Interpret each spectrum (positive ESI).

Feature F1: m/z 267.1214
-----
107.087:8
123.081:15
136.063:100 <C5H6N5+>
137.058:8
198.906:5
198.983:10
208.970:6
216.992:22
235.001:16
267.122:6 <precursor>
-----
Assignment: Ion formula probably C10H15N6O3+. A better scan would help confirm this. (p = 0.71). RT 0.4 min.
Possible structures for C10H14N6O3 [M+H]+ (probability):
2-(aminomethyl)-5-(6-aminopurin-9-yl)oxolane-3,4-diol, NCC1OC(n2cnc3c(N)ncnc32)C(O)C1O 6%
2'-Amino-2'-deoxyadenosine, Nc1ncnc2c1ncn2C1OC(CO)C(O)C1N 4%
not listed 90%

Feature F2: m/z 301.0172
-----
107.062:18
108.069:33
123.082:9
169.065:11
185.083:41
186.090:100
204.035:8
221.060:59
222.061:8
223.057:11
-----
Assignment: Mass differences fit SO3 to 221.060. Formula candidates: C10H10ClN4O3S+ 0.22. RT 0.8 min.

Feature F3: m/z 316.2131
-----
85.066:16 <C5H9O+>
102.093:17 <C5H12NO+>
105.034:16 <C7H5O+>
115.040:31 <C5H7O3+ (piece *C(=O)CCC(=O)OC)>
149.061:26 <C9H9O2+>
159.066:59 <C7H11O4+ (piece *CCOC(=O)CCC(=O)OC)>
176.091:17
216.123:100 <C10H18NO4+>
217.129:15
316.214:25 <precursor>
-----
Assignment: [M+H]+ of C16H29NO5, probably COC(=O)CCC(=O)OCCN1C(C)(C)CC(O)CC1(C)C. (p = 0.71). RT 1.6 min.
Possible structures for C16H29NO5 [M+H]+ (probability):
COC(=O)CCC(=O)OCCN1C(C)(C)CC(O)CC1(C)C 71%
C=C(CC(=O)OC)OOCCN1C(C)(C)CC(O)CC1(C)C 3%
not listed 26%

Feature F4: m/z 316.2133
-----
81.072:9 <C6H9+>
84.081:6 <C5H10N+>
95.089:5
102.093:100 <C5H12NO+>
105.035:8 <C7H5O+>
115.039:15 <C5H7O3+>
123.118:23 <C9H15+>
128.110:5
149.061:9 <C9H9O2+>
316.215:24 <precursor>
-----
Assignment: Ion C16H30NO5+, likely [M+H]+ of C16H29NO5; structure open. Likely class: Fatty Acyls. (p = 0.89). RT 2.3 min.
Possible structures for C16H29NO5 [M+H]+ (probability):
COC(=O)CCC(=O)OCCN1C(C)(C)CC(O)CC1(C)C 11%
CC1(C)CC(OC(=O)CCCC(=O)O)CC(C)(C)N1CCO (in silico) 3%
COC(=O)CCC(=O)OC1CC(C)(C)N(CCO)C(C)(C)C1 (in silico) 3%
not listed 83%

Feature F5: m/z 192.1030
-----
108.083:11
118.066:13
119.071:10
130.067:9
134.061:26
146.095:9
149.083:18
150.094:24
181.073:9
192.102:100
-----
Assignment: Ion formula C11H14NO2+; adduct and structure open. RT 2.4 min.

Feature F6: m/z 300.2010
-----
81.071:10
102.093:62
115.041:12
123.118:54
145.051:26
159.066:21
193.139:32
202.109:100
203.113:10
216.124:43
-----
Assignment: Likely magnesium adduct ion: MgC12H31NO4Na+. (p = 0.56). RT 2.6 min.

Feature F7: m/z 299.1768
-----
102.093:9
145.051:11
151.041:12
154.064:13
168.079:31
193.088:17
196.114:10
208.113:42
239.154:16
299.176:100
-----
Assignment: Ion formula C18H23N2O2+; adduct and structure open. RT 2.7 min.

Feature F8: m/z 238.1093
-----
92.052:17
122.085:24
124.042:16
124.078:39
138.055:24 <C7H8NO2+>
139.064:38 <C7H9NO2+•>
150.094:30 <C9H12NO+>
152.072:100 <C8H10NO2+>
153.078:17
177.139:64
-----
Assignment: Ion C12H16NO4+, likely [M+H]+ of C12H15NO4; structure open. Likely class: Carboxylic acids and derivatives. A better scan would help confirm this. (p = 0.83). RT 2.9 min.
Possible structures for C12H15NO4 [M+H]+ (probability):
N-Acetyl-O-methyltyrosine, COc1ccc(CC(NC(C)=O)C(=O)O)cc1 30%
not listed 70%

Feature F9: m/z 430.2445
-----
81.072:4
99.046:9 <C5H7O2+>
102.093:5 <C5H12NO+>
115.040:13 <C5H7O3+ (piece *C(=O)CCC(=O)OC)>
123.118:16 <C9H15+>
159.066:34 <C7H11O4+ (piece *CCOC(=O)CCC(=O)OC)>
216.124:100 <C10H18NO4+>
217.126:11
242.140:5 <C12H20NO4+>
430.244:12 <precursor>
-----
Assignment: [M+H]+ of C21H35NO8, probably COC(=O)CCC(=O)OCCN1C(C)(C)CC(OC(=O)CCC(=O)OC)CC1(C)C. Likely class: Carboxylic acids and derivatives. (p = 0.78). RT 2.9 min.
Possible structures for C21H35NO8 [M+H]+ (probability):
COC(=O)CCC(=O)OCCN1C(C)(C)CC(OC(=O)CCC(=O)OC)CC1(C)C 78%
not listed 22%

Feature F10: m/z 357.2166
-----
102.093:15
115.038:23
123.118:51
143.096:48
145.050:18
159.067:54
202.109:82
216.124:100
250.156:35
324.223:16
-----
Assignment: Likely magnesium adduct ion: MgC17H34N2O2Cl+. (p = 0.51). RT 3.0 min.

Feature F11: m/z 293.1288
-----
123.082:4
207.070:2
236.057:100 <C12H9N2NaO2+•>
237.062:12
237.108:3
293.129:42 <precursor>
-----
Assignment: [M+Na]+ of C16H18N2O2, probably Quinolactacin A, CCC(C)C1N=C(O)c2c1n(C)c1ccccc1c2=O. (p = 0.73). RT 3.1 min.
Possible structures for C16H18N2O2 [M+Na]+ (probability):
Quinolactacin A, CCC(C)C1N=C(O)c2c1n(C)c1ccccc1c2=O 73%
Quinolactacin E, CC(C)CC1NC(=O)c2c1n(C)c1ccccc1c2=O 4%
not listed 23%

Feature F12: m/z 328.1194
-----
123.046:10
137.058:13
183.065:12 <C9H11O4+>
197.082:12 <C10H13O4+>
217.050:100 <C12H9O4+>
229.052:9 <C13H9O4+>
255.120:24
283.099:16 <C17H15O4+>
311.092:58 <C18H15O5+>
328.119:15 <precursor>
-----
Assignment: Ion formula probably C18H18NO5+. (p = 0.78). RT 3.1 min.

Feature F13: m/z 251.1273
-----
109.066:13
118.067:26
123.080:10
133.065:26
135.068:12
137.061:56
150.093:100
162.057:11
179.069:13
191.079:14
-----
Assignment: Ion formula probably C14H19O4+. A better scan would help confirm this. Some main peaks are unassigned, so the spectrum may be mixed. RT 3.1 min.

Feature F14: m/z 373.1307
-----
123.082:4
136.080:6
147.118:6
173.070:13
200.084:31 <C11H10N3O+>
201.085:10
209.044:14
217.054:6
228.077:100 <C12H10N3O2+>
229.079:13
-----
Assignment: [M+H]+ of C21H16N4O3; best candidate, uncertain: Alantrypinone, CC12NC(=O)C(CC13C(=O)Nc1ccccc13)n1c2nc2ccccc2c1=O. Likely class: Pyridopyrimidines. (p = 0.57). RT 3.2 min.
Possible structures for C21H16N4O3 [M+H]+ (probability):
Alantrypinone, CC12NC(=O)C(CC13C(=O)Nc1ccccc13)n1c2nc2ccccc2c1=O 57%
not listed 43%

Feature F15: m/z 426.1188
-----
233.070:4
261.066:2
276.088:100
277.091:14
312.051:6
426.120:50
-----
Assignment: Formula candidates: C22H20NO8+ 0.26. RT 3.3 min.

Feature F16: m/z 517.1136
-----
217.051:28 <C12H9O4+>
218.054:4
259.061:100 <C14H11O5+>
260.065:16
261.067:2
-----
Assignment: Ion formula probably C28H21O10+. (p = 0.59). RT 3.4 min.

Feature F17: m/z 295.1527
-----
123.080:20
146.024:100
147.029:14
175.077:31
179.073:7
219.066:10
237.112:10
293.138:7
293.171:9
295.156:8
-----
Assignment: Ion formula probably C16H23O5+. A better scan would help confirm this. Some main peaks are unassigned, so the spectrum may be mixed. RT 3.6 min.

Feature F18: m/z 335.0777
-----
202.062:2
230.059:20 <C13H10O4+•>
231.064:2
242.059:7
243.066:6 <C14H11O4+>
255.067:4
258.054:87 <C14H10O5+•>
259.057:11
273.077:100 <C15H13O5+>
274.081:16
-----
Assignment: [M+H]+ of C16H14O8; a weak lead is COc1cc(O)cc(C(=O)O)c1Oc1cc(C)cc(O)c1C(=O)O or something close to it. Likely class: Benzene and substituted derivatives. (p = 0.51). RT 3.6 min.
Possible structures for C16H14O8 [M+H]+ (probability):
COc1cc(O)cc(C(=O)O)c1Oc1cc(C)cc(O)c1C(=O)O 24%
Barceloneic acid B, COc1cc(O)c(Oc2cc(C)cc(O)c2C(=O)O)c(C(=O)O)c1 10%
not listed 66%

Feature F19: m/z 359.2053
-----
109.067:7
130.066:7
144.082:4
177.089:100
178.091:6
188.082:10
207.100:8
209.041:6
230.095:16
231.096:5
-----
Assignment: Ion formula probably C22H31O2S+. A better scan would help confirm this. Some main peaks are unassigned, so the spectrum may be mixed. RT 3.7 min.

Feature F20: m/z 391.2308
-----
149.025:7 <C8H5O3+>
177.089:100
178.092:7
207.101:26 <C8H11N6O+>
209.046:14
272.068:9
283.153:6
287.093:5
299.056:5
349.071:4
-----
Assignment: [M+H]+ of C15H30N6O6, probably Hexa(methoxymethyl)melamine, COCN(COC)c1nc(N(COC)COC)nc(N(COC)COC)n1. Likely class: Organonitrogen compounds. (p = 0.88). RT 3.7 min.
Possible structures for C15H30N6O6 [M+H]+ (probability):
Hexa(methoxymethyl)melamine, COCN(COC)c1nc(N(COC)COC)nc(N(COC)COC)n1 88%
not listed 12%

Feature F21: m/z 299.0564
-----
151.041:8 <C8H7O3+>
200.047:5
204.007:11
219.030:100 <C11H7O5+>
220.034:6
222.016:8
228.043:9
237.041:38
284.034:27 <C15H8O6+•>
299.056:49 <precursor>
-----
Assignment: Ion formula probably C16H11O6+. (p = 0.77). RT 3.8 min.

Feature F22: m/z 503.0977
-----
387.088:7 <C23H15O6+>
391.080:7
415.087:10 <C24H15O7+>
433.098:7 <C24H17O8+>
443.076:23 <C25H15O8+>
444.079:9
461.087:57 <C25H17O9+>
462.090:14
485.085:7
503.097:100 <precursor>
-----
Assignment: Ion formula probably C27H19O10+. (p = 0.59). RT 3.9 min.
Possible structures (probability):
Cc1cc(=O)c2c(O)c3c(O)cc(O)c(-c4c(O)cc(O)c5c(O)c6c(cc45)OCCC6=O)c3cc2o1 as [M+H]+ (in silico) 11%
2',7'-bis-(2-carboxyethyl)-6-carboxyfluorescein, O=C(O)CCc1cc2c(-c3cc(C(=O)O)ccc3C(=O)O)c3cc(CCC(=O)O)c(=O)cc-3oc2cc1O as [M+H-H2O]+ 4%
not listed 85%

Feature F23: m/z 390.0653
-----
180.997:12 <C8H5O3S+>
209.046:83 <C10H9O5+>
219.030:16 <C11H7O5+>
243.066:20 <C14H11O4+>
275.038:70
276.041:13
303.033:100
304.036:15
331.029:17 <C16H11O6S+>
358.040:25 <C17H12NO6S+>
-----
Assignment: Ion C18H16NO7S+, likely [M+H]+ of C18H15NO7S; structure open. (p = 0.78). RT 4.0 min.

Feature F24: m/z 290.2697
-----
88.078:14
97.066:6 <C6H9O+>
107.049:6
111.086:5
118.091:6
133.102:8 <C10H13+>
157.021:5
227.140:6
242.249:100 <C15H32NO+>
290.272:56 <precursor>
-----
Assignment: Ion formula probably C16H36NO3+. A better scan would help confirm this. (p = 0.79). RT 4.1 min.

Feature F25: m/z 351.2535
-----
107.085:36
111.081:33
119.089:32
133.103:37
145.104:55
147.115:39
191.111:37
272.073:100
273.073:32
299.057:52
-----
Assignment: Ion formula C21H35O4+; adduct and structure open. Some main peaks are unassigned, so the spectrum may be mixed. RT 4.2 min.

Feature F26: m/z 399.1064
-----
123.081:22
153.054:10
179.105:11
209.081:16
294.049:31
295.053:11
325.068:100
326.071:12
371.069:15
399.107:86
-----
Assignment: Ion formula probably C19H20NaO8+. RT 4.3 min.

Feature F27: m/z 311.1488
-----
109.103:11
111.046:12 <C6H7O2+>
123.082:20 <C8H11O+>
153.055:22 <C8H9O3+>
181.124:11 <C11H17O2+>
191.110:16
209.118:100 <C12H17O3+>
210.120:10
237.113:24 <C13H17O4+>
309.167:12
-----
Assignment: Ion C16H23O6+, likely [M+H]+ of C16H22O6; structure open. A better scan would help confirm this. (p = 0.74). RT 4.3 min.

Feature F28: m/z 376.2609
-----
208.147:6 <C11H18N3O+>
209.130:19 <C11H17N2O2+>
218.131:9 <C12H16N3O+>
275.177:10 <C16H23N2O2+ (piece *c1cc(NC(=O)C(C)(C)C)cc(NC(=O)C(C)(C)C)c1)>
292.203:29 <C16H26N3O2+ (piece *Nc1cc(NC(=O)C(C)(C)C)cc(NC(=O)C(C)(C)C)c1)>
293.189:17 <C16H25N2O3+>
294.192:3
302.187:32 <C17H24N3O2+>
303.192:6
376.261:100 <precursor>
-----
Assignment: [M+H]+ of C21H33N3O3, probably CC(C)(C)C(=O)Nc1cc(NC(=O)C(C)(C)C)cc(NC(=O)C(C)(C)C)c1. Likely class: Benzene and substituted derivatives. (p = 0.71). RT 4.4 min.
Possible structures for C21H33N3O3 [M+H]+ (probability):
CC(C)(C)C(=O)Nc1cc(NC(=O)C(C)(C)C)cc(NC(=O)C(C)(C)C)c1 71%
not listed 29%

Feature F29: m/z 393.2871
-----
149.025:9 <C8H5O3+>
209.127:7
272.069:8
275.180:5 <C16H23N2O2+>
292.203:12 <C16H26N3O2+>
293.190:9 <C16H25N2O3+>
299.061:7
302.189:17 <C19H26O3+•>
376.260:100 <C21H34N3O3+>
377.265:34
-----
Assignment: [M+NH4]+ of C21H33N3O3; best candidate, uncertain: CC(C)(C)C(=O)Nc1cc(NC(=O)C(C)(C)C)cc(NC(=O)C(C)(C)C)c1. (p = 0.64). RT 4.5 min.
Possible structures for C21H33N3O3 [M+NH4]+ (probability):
CC(C)(C)C(=O)Nc1cc(NC(=O)C(C)(C)C)cc(NC(=O)C(C)(C)C)c1 64%
N-[3,5-bis(2-methylbutanoylamino)phenyl]-2-methylbutanamide, CCC(C)C(=O)Nc1cc(NC(=O)C(C)CC)cc(NC(=O)C(C)CC)c1 5%
not listed 31%

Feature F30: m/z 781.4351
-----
145.051:17 <C6H9O4+>
157.100:18
169.050:18 <C8H9O4+>
187.063:15
205.071:48 <C8H13O6+>
253.195:100 <C19H25+>
254.200:17
395.296:16 <C27H39O2+>
763.427:35 <C41H63O13+>
781.439:16 <precursor>
-----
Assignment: Ion C41H65O14+, likely [M+H]+ of C41H64O14; structure open. Likely class: Steroids and steroid derivatives. A better scan would help confirm this. (p = 0.73). RT 4.5 min.

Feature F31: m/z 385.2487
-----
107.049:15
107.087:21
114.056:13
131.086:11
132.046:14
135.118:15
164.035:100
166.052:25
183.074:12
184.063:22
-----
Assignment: Small ions: 135.118 C10H15+, 131.086 C10H11+, 114.056 C5H8NO2+, 107.087 C8H11+. RT 4.5 min.

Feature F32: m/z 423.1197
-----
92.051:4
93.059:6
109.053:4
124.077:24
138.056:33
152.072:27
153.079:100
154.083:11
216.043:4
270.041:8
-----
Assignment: Formula candidates: C22H19N2O7+ 0.18. RT 4.7 min.

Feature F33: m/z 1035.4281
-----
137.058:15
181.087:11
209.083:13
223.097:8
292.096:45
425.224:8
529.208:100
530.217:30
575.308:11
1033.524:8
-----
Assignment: Ion formula C64H60N4NaO8+; adduct and structure open. A better scan would help confirm this. Some main peaks are unassigned, so the spectrum may be mixed. RT 5.0 min.

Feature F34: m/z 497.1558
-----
124.077:20 <C7H10NO+>
138.056:11 <C7H8NO2+>
152.072:63 <C8H10NO2+>
153.079:66 <C8H11NO2+•>
154.084:13
209.046:100 <C10H9O5+>
210.050:12
289.121:12 <C15H17N2O4+>
315.099:91 <C16H15N2O5+>
316.102:13
-----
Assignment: Ion C25H25N2O9+, likely [M+H]+ of C25H24N2O9; structure open. Likely class: Benzene and substituted derivatives. (p = 0.72). RT 5.0 min.

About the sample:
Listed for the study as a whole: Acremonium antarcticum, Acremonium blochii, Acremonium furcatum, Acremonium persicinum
MS platform: impact HD
Preparation in this study: Fungi grown on Cheerios-based medium, extracted, analysed by LC-MS/MS on a Bruker impact HD QTOF.
Method: LC-MS/MS, Bruker impact HD
Medium: Cheerios-based medium
Dataset: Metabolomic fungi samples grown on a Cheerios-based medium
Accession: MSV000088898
